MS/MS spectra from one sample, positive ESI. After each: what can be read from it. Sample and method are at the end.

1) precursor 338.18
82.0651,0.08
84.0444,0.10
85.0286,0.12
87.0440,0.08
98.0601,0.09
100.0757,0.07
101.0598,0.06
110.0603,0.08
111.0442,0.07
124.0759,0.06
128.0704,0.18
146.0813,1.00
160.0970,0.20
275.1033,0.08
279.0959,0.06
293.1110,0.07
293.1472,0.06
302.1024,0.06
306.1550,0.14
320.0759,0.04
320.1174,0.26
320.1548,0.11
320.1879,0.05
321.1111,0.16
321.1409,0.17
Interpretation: Small ions: 160.0970 C7H14NO3+, 146.0813 C6H12NO3+, 124.0759 C7H10NO+, 111.0442 C6H7O2+, 110.0603 C6H8NO+, 101.0598 C5H9O2+, 100.0757 C5H10NO+, 98.0601 C5H8NO+, 87.0440 C4H7O2+, 85.0286 C4H5O2+, 84.0444 C4H6NO+, 82.0651 C5H8N+. Retention time: 127 s.

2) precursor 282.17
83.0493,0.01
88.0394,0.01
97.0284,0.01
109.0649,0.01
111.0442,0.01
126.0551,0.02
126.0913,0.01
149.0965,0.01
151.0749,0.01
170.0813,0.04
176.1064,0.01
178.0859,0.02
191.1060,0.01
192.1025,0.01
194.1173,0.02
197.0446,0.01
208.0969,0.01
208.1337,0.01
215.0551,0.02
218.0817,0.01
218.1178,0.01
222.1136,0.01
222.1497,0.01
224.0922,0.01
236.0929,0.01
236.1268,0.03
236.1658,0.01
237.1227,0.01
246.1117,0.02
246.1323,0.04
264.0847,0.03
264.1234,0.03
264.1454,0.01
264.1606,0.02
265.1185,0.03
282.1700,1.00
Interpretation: Small ions: 170.0813 C8H12NO3+, 149.0965 C10H13O+, 126.0913 C7H12NO+, 126.0551 C6H8NO2+, 111.0442 C6H7O2+, 109.0649 C7H9O+, 97.0284 C5H5O2+, 88.0394 C3H6NO2+, 83.0493 C5H7O+. Retention time: 116 s.

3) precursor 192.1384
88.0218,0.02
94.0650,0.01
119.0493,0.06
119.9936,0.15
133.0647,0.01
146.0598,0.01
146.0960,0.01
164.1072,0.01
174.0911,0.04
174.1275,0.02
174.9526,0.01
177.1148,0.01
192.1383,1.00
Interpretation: Small ions: 174.1275 C12H16N+, 164.1072 C10H14NO+, 146.0960 C10H12N+, 94.0650 C6H8N+. Retention time: 119 s.

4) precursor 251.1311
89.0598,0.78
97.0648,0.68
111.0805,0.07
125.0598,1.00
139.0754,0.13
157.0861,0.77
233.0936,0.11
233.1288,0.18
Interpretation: Small ions: 89.0598 C4H9O2+. Retention time: 127 s.

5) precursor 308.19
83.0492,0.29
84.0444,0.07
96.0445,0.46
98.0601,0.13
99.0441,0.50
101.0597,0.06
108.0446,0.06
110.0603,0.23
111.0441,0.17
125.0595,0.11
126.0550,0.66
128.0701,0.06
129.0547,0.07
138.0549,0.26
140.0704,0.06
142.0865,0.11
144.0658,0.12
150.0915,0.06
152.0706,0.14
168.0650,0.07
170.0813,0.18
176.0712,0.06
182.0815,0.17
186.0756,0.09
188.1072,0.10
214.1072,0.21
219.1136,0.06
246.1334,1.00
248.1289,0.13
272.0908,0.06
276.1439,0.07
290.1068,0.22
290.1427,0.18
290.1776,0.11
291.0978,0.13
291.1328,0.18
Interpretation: Small ions: 108.0446 C6H6NO+, 101.0597 C5H9O2+, 99.0441 C5H7O2+, 98.0601 C5H8NO+, 96.0445 C5H6NO+, 84.0444 C4H6NO+, 83.0492 C5H7O+. Retention time: 120 s.

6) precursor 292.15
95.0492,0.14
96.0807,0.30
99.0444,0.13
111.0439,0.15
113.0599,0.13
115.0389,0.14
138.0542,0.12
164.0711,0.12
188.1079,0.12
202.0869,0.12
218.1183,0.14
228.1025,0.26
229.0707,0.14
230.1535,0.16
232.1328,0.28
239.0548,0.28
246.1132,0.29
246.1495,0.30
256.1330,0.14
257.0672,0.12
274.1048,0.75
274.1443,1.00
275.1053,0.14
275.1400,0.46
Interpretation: Small ions: 115.0389 C5H7O3+, 113.0599 C6H9O2+, 99.0444 C5H7O2+, 96.0807 C6H10N+, 95.0492 C6H7O+. Retention time: 120 s.

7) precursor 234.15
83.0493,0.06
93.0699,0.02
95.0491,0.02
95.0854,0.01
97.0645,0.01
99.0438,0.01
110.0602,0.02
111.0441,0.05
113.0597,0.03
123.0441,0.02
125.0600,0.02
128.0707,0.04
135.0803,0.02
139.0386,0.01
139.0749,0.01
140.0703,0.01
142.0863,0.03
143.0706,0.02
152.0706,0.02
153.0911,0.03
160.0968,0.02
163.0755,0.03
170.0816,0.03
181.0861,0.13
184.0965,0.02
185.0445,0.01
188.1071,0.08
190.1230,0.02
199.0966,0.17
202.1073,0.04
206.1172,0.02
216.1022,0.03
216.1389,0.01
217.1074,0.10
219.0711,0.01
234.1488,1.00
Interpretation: Small ions: 152.0706 C8H10NO2+, 142.0863 C7H12NO2+, 128.0707 C6H10NO2+, 125.0600 C7H9O2+, 123.0441 C7H7O2+, 113.0597 C6H9O2+, 111.0441 C6H7O2+, 110.0602 C6H8NO+, 95.0854 C7H11+, 95.0491 C6H7O+, 93.0699 C7H9+, 83.0493 C5H7O+. Retention time: 119 s.

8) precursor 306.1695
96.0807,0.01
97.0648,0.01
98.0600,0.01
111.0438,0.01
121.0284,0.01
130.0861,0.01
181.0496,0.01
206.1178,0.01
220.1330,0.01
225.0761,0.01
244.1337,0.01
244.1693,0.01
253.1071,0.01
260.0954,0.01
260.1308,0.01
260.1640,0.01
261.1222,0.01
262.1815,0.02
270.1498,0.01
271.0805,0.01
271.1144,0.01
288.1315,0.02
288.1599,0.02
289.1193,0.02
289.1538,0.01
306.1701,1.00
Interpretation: Small ions: 98.0600 C5H8NO+, 97.0648 C6H9O+, 96.0807 C6H10N+. Retention time: 126 s.

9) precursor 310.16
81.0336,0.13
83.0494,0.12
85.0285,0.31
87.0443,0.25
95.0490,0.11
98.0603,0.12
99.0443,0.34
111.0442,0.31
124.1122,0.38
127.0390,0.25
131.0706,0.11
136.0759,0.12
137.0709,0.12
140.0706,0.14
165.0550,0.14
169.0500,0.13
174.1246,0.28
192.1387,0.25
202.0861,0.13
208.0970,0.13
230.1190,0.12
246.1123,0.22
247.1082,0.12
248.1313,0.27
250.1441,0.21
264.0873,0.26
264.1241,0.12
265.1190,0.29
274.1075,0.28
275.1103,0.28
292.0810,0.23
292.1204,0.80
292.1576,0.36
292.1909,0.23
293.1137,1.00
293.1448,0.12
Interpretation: Small ions: 140.0706 C7H10NO2+, 137.0709 C7H9N2O+, 136.0759 C8H10NO+, 131.0706 C6H11O3+, 124.1122 C8H14N+, 111.0442 C6H7O2+, 99.0443 C5H7O2+, 98.0603 C5H8NO+, 95.0490 C6H7O+, 87.0443 C4H7O2+, 85.0285 C4H5O2+, 83.0494 C5H7O+, 81.0336 C5H5O+. Retention time: 120 s.

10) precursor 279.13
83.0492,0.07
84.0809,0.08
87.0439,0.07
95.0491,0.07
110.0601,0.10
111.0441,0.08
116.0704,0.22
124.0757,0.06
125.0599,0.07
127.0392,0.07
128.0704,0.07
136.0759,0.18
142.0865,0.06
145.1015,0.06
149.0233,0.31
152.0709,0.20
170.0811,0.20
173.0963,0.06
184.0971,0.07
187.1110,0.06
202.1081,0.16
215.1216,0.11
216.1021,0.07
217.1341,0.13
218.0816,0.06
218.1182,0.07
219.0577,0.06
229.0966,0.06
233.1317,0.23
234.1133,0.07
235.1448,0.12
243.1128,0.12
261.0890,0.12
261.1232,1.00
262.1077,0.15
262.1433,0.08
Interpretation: Small ions: 152.0709 C8H10NO2+, 142.0865 C7H12NO2+, 136.0759 C8H10NO+, 127.0392 C6H7O3+, 125.0599 C7H9O2+, 124.0757 C7H10NO+, 116.0704 C5H10NO2+, 111.0441 C6H7O2+, 110.0601 C6H8NO+, 95.0491 C6H7O+, 87.0439 C4H7O2+, 84.0809 C5H10N+, 83.0492 C5H7O+. Retention time: 123 s.

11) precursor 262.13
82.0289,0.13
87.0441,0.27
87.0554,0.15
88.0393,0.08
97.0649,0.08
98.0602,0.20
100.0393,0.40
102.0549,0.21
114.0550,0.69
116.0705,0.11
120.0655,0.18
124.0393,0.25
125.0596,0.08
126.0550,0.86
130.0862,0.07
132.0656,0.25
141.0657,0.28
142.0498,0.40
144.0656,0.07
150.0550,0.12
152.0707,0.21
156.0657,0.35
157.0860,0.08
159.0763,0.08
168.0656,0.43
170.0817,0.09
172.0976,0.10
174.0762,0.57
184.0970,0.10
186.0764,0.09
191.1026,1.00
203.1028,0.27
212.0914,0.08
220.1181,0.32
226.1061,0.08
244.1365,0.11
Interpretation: Small ions: 172.0976 C8H14NO3+, 170.0817 C8H12NO3+, 157.0860 C8H13O3+, 156.0657 C7H10NO3+, 144.0656 C6H10NO3+, 142.0498 C6H8NO3+, 141.0657 C6H9N2O2+, 132.0656 C5H10NO3+, 126.0550 C6H8NO2+, 120.0655 C4H10NO3+, 116.0705 C5H10NO2+, 114.0550 C5H8NO2+, 102.0549 C4H8NO2+, 100.0393 C4H6NO2+, 98.0602 C5H8NO+, 97.0649 C6H9O+, 88.0393 C3H6NO2+, 87.0554 C3H7N2O+, 87.0441 C4H7O2+, 82.0289 C4H4NO+. Retention time: 124 s.

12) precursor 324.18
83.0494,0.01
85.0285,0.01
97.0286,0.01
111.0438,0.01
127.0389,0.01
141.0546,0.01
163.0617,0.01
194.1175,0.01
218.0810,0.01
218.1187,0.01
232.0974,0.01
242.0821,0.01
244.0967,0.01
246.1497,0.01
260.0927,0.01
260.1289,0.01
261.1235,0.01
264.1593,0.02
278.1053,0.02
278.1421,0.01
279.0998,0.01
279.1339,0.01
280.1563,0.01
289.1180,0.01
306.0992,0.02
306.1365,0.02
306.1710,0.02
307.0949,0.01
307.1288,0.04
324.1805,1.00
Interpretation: Small ions: 141.0546 C7H9O3+, 127.0389 C6H7O3+, 97.0286 C5H5O2+, 85.0285 C4H5O2+, 83.0494 C5H7O+. Retention time: 122 s.

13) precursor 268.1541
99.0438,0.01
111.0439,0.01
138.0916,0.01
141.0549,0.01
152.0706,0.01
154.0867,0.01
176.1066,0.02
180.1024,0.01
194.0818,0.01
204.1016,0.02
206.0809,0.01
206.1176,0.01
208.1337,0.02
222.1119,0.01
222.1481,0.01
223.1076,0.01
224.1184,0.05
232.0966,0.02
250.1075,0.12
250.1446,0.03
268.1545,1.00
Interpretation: Small ions: 154.0867 C8H12NO2+, 152.0706 C8H10NO2+, 141.0549 C7H9O3+, 138.0916 C8H12NO+, 111.0439 C6H7O2+. Retention time: 116 s.

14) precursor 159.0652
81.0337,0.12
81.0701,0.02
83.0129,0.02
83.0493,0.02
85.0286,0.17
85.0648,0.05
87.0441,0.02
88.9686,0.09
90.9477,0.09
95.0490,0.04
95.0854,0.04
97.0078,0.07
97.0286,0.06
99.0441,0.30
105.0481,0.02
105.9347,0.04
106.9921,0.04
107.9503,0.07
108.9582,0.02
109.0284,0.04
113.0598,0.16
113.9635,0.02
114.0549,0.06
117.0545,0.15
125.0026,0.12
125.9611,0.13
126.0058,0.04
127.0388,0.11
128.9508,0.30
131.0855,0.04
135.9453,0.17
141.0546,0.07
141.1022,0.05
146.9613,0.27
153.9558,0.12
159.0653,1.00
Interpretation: Small ions: 141.0546 C7H9O3+, 117.0545 C5H9O3+, 114.0549 C5H8NO2+, 113.0598 C6H9O2+, 99.0441 C5H7O2+, 97.0286 C5H5O2+, 87.0441 C4H7O2+, 85.0648 C5H9O+, 85.0286 C4H5O2+, 83.0493 C5H7O+, 83.0129 C4H3O2+, 81.0701 C6H9+, 81.0337 C5H5O+. Retention time: 116 s.

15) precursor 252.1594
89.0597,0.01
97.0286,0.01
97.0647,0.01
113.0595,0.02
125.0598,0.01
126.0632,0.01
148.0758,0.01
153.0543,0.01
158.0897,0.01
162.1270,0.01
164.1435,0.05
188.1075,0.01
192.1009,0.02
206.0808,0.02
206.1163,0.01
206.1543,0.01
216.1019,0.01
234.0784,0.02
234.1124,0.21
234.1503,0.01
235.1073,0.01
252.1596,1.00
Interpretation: Small ions: 164.1435 C11H18N+, 89.0597 C4H9O2+. Retention time: 121 s.

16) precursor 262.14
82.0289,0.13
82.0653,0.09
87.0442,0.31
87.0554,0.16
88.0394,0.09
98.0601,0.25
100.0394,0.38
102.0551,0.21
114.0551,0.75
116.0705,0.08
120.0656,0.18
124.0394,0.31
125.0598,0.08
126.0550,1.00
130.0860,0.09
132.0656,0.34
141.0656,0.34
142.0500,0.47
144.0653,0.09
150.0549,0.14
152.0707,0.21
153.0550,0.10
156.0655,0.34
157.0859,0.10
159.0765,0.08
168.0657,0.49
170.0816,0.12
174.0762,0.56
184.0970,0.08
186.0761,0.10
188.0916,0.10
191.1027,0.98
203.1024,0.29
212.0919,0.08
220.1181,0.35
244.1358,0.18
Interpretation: Small ions: 170.0816 C8H12NO3+, 168.0657 C8H10NO3+, 159.0765 C6H11N2O3+, 157.0859 C8H13O3+, 156.0655 C7H10NO3+, 153.0550 C8H9O3+, 152.0707 C8H10NO2+, 144.0653 C6H10NO3+, 142.0500 C6H8NO3+, 141.0656 C6H9N2O2+, 132.0656 C5H10NO3+, 126.0550 C6H8NO2+, 125.0598 C7H9O2+, 124.0394 C6H6NO2+, 120.0656 C4H10NO3+, 116.0705 C5H10NO2+, 114.0551 C5H8NO2+, 102.0551 C4H8NO2+, 100.0394 C4H6NO2+, 98.0601 C5H8NO+, 88.0394 C3H6NO2+, 87.0554 C3H7N2O+, 87.0442 C4H7O2+, 82.0653 C5H8N+, 82.0289 C4H4NO+. Retention time: 124 s.

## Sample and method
Source given for the study: environmental samples
Mass spectrometer: Q Exactive
Preparation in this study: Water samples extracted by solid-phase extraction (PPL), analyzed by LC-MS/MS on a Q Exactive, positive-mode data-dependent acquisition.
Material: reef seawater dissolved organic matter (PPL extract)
Setting: coral reef, Moorea
Extract: solid-phase extraction (PPL)
Study: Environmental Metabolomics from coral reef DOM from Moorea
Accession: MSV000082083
